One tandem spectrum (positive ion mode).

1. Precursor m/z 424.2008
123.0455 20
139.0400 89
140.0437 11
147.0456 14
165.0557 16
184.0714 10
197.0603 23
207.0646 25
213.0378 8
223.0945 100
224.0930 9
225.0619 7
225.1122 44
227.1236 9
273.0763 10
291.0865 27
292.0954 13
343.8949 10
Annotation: Ion formula probably C20H32NaO8+. The selected precursor is its M+1 isotope peak. Eluted at 1.9 min.

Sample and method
Species: Homo sapiens
MS platform: maXis
Preparation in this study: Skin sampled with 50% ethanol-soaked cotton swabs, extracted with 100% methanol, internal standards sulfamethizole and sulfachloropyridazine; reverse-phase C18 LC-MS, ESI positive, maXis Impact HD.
Sample: side: Right; material: face skin swab; method: reverse phase C18, ESI positive, maXis Impact HD; time: lab visit; clinical group: transplant recipients, chronic illness; extract: methanol 100%; treatment: immunosuppressant therapy after organ transplant
Data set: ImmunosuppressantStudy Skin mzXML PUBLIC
